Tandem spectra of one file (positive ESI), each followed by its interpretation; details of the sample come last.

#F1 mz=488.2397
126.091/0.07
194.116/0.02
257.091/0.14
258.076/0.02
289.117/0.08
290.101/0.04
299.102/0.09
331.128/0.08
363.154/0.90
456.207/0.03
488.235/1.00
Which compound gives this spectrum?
Low-mass fragments fit 126.091 C7H12NO+. Candidate ion formulas, none certain: C25H34N3O7+, score 0.34. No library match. Observed at 7.4 min.

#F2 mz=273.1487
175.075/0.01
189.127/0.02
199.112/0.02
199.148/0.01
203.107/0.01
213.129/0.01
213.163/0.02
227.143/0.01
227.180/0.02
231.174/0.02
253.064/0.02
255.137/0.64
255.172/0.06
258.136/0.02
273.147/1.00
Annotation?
Likely formula C17H20O3 ([M+H]+, ion C17H21O3+). Observed at 8.2 min.
Assigned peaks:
255.137: C17H19O2+ loss of H2O
273.147: C17H21O3+ (precursor)

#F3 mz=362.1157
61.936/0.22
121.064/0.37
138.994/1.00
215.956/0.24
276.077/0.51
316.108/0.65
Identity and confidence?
Likely bezafibrate, CC(C)(Oc1ccc(CCNC(=O)c2ccc(Cl)cc2)cc1)C(=O)O (C19H20ClNO4, [M+H]+). Class: Benzene and substituted derivatives. Observed at 7.6 min.
Assigned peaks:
121.064: C8H9O+
138.994: C7H4ClO+
276.077: C15H15ClNO2+ loss of C4H6O2
316.108: C18H19ClNO2+ loss of CH2O2
Possible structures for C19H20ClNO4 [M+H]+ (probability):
bezafibrate, CC(C)(Oc1ccc(CCNC(=O)c2ccc(Cl)cc2)cc1)C(=O)O, p=0.86
not listed, p=0.14

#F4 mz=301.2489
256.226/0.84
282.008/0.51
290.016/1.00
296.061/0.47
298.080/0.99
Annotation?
Tentative composition C16H33N2O3+. Observed at 7.4 min.

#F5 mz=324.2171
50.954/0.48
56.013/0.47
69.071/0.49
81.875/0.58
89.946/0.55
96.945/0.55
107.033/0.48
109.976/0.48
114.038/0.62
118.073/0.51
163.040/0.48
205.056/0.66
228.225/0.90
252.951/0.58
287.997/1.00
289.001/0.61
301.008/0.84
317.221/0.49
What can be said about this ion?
Ion formula C18H30NO4+; adduct and structure open. A better scan would help confirm this. Observed at 7.9 min.

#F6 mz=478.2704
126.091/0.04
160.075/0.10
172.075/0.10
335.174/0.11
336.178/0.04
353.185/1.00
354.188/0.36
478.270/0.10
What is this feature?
Likely formula C28H35N3O4 ([M+H]+, ion C28H36N3O4+). Observed at 7.5 min.
Assigned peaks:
160.075: C10H10NO+
172.075: C11H10NO+
335.174: C21H23N2O2+ loss of C7H13NO2
353.185: C21H25N2O3+ loss of C7H11NO
478.270: C28H36N3O4+ (precursor)

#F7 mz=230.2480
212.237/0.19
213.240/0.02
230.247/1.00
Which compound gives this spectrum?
Likely formula C14H31NO ([M+H]+, ion C14H32NO+). Observed at 7.6 min.
Assigned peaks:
212.237: C14H30N+ loss of H2O
230.247: C14H32NO+ (precursor)

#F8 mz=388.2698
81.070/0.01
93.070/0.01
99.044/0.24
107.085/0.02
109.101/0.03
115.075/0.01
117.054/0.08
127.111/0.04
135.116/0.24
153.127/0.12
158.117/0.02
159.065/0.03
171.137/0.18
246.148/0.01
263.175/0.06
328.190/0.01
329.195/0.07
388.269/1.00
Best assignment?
Neutral losses: C3H9N to 329.195. Candidate ion formulas, none certain: C20H38NO6+, score 0.74. Under C20H38NO6+: main product ions: 329.195 C17H29O6+, 171.137 C10H19O2+, 159.065 C7H11O4+, 158.117 C8H16NO2+, 153.127 C10H17O+, 135.116 C10H15+, 127.111 C8H15O+, 117.054 C5H9O3+, 115.075 C6H11O2+, 109.101 C8H13+, 107.085 C8H11+, 99.044 C5H7O2+, 93.070 C7H9+, 81.070 C6H9+. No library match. Observed at 7.6 min.

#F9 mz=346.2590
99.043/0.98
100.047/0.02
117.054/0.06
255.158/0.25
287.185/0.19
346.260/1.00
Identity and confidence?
Neutral losses: C3H9N to 287.185. Candidate ion formulas, none certain: C18H36NO5+, score 0.74. Under C18H36NO5+: fragments: 287.185 C15H27O5+, 117.054 C5H9O3+, 99.043 C5H7O2+. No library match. Observed at 7.4 min.

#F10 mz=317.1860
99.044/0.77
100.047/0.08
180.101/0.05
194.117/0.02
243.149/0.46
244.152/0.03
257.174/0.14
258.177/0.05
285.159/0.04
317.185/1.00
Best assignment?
[M+H]+ of C18H24N2O3; a weak lead is CCC1=C(C)C(=O)NC1=Cc1[nH]c(C)c(CCC(=O)OC)c1C or something close to it. Observed at 8.2 min.
Assigned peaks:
99.044: C5H7O2+
180.101: C10H14NO2+ loss of C8H11NO
243.149: C15H19N2O+ loss of C3H6O2
317.185: C18H25N2O3+ (precursor)
Possible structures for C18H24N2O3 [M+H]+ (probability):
CCC1=C(C)C(=O)NC1=Cc1[nH]c(C)c(CCC(=O)OC)c1C, p=0.10
not listed, p=0.90

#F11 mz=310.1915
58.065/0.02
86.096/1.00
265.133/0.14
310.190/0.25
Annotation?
Tentatively Benzydamine, CN(C)CCCOc1nn(Cc2ccccc2)c2ccccc12 (C19H23N3O, [M+H]+). Class: Benzopyrazoles. Observed at 7.8 min.
Assigned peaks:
86.096: C5H12N+
265.133: C17H17N2O+ loss of C2H7N
310.190: C19H24N3O+ (precursor)
Possible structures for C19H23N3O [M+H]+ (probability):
Benzydamine, CN(C)CCCOc1nn(Cc2ccccc2)c2ccccc12, p=0.67
not listed, p=0.33

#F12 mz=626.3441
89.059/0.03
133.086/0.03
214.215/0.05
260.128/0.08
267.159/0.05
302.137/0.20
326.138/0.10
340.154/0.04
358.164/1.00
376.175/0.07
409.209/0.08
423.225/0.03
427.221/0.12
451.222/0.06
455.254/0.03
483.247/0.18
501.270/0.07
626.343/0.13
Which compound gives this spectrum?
Candidate ion formulas, none certain: C34H48N3O8+, score 0.49. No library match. Observed at 7.7 min.

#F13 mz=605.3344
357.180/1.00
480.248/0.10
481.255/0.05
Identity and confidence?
Likely formula C34H44N4O6 ([M+H]+, ion C34H45N4O6+). Class: Tetrapyrroles and derivatives. Observed at 7.7 min.
Assigned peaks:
357.180: C20H25N2O4+
480.248: C27H34N3O5+ loss of C7H11NO
481.255: C29H37O6+ loss of C5H8N4

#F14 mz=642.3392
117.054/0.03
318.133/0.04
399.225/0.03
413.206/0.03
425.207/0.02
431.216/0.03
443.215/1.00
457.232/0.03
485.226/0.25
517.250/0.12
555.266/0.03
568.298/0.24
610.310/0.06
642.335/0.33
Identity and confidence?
Candidate ion formulas, none certain: C34H48N3O9+, score 0.14. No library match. Observed at 7.8 min.

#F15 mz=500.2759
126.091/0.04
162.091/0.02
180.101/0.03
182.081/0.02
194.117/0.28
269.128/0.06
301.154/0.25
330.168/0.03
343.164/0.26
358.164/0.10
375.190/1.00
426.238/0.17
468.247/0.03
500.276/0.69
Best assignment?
Candidate ion formulas, none certain: C27H38N3O6+, score 0.79. Under C27H38N3O6+: main product ions: 426.238 C24H32N3O4+, 375.190 C20H27N2O5+, 358.164 C20H24NO5+, 343.164 C19H23N2O4+, 301.154 C17H21N2O3+, 269.128 C16H17N2O2+, 194.117 C11H16NO2+. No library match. Observed at 7.8 min.

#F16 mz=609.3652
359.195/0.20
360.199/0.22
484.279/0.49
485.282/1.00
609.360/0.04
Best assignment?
Tentative composition C34H49N4O6+. Observed at 7.7 min.

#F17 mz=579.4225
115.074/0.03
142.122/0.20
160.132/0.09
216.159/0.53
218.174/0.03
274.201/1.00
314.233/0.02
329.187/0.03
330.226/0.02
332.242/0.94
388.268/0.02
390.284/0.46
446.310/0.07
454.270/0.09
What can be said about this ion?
Low-mass fragments fit 160.132 C8H18NO2+, 142.122 C8H16NO+. No formula scored well. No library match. Observed at 7.5 min.

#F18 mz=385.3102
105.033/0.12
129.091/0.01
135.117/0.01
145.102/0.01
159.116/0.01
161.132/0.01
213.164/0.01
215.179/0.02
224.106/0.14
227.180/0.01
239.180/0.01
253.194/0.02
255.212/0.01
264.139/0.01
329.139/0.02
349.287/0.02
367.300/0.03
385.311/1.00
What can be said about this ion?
Neutral losses: 2 H2O to 349.287. Low-mass fragments fit 161.132 C12H17+, 159.116 C12H15+. No formula scored well. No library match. Observed at 7.5 min.

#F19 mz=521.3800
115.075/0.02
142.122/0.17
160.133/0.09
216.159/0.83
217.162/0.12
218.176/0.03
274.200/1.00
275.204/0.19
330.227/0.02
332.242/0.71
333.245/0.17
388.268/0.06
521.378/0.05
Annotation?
Low-mass fragments fit 160.133 C8H18NO2+, 142.122 C8H16NO+. Candidate ion formulas, none certain: C26H53N2O8+, score 0.49. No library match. Observed at 7.3 min.

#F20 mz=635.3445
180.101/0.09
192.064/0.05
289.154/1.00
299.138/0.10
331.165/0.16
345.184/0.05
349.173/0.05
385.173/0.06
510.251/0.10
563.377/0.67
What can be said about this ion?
Likely formula C35H46N4O7 ([M+H]+, ion C35H47N4O7+). Class: Tetrapyrroles and derivatives. A better scan would help confirm this. Observed at 8.3 min.
Assigned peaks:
180.101: C10H14NO2+
192.064: C10H10NO3+
289.154: C16H21N2O3+
299.138: C17H19N2O3+
331.165: C18H23N2O4+
345.184: C24H25O2+
349.173: C18H25N2O5+
385.173: C21H25N2O5+

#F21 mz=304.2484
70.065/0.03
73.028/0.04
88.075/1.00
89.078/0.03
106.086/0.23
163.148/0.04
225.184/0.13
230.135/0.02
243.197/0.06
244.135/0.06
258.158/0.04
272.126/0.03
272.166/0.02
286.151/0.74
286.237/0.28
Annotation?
Neutral losses: H2O to 286.237. Low-mass fragments fit 106.086 C4H12NO2+, 88.075 C4H10NO+. No formula scored well. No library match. Observed at 7.7 min.

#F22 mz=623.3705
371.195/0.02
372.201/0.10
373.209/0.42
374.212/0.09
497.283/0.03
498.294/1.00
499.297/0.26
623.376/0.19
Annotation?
Tentative composition C35H49N4O6+. What was isolated is the M+2 isotope of that ion. Observed at 8.1 min.

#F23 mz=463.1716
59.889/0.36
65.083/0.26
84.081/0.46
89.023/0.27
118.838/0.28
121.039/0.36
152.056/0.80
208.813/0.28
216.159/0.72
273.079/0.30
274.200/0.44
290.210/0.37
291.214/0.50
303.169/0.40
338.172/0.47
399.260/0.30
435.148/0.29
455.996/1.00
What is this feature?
Low-mass fragments fit 89.023 C3H5O3+, 84.081 C5H10N+. Possible markers: 84.081 (lysine or pipecolate immonium). No formula scored well. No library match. Observed at 8.4 min.

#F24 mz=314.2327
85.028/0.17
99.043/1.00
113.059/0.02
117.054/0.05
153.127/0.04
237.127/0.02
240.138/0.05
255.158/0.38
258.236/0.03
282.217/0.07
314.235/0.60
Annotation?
Neutral losses: C3H9N to 255.158. Candidate ion formulas, none certain: C17H32NO4+, score 0.87. Under C17H32NO4+: fragment formulas: 255.158 C14H23O4+, 117.054 C5H9O3+, 99.043 C5H7O2+, 85.028 C4H5O2+. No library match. Observed at 8.0 min.

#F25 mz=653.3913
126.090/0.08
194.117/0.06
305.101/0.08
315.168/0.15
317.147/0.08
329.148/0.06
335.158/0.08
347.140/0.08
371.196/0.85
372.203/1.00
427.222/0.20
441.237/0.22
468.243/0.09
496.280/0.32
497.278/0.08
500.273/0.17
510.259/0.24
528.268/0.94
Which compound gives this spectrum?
Tentative composition C36H53N4O7+. A better scan would help confirm this. Observed at 8.3 min.
Assigned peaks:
126.090: C7H12NO+
194.117: C11H16NO2+
329.148: C18H21N2O4+
335.158: C17H23N2O5+
371.196: C21H27N2O4+
372.203: C21H28N2O4+•
427.222: C24H31N2O5+
441.237: C25H33N2O5+
500.273: C27H38N3O6+ loss of C9H15NO
528.268: C28H38N3O7+ loss of C8H15N

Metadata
Source given for the study: environmental samples
Acquired on: LTQ Orbitrap Elite
Study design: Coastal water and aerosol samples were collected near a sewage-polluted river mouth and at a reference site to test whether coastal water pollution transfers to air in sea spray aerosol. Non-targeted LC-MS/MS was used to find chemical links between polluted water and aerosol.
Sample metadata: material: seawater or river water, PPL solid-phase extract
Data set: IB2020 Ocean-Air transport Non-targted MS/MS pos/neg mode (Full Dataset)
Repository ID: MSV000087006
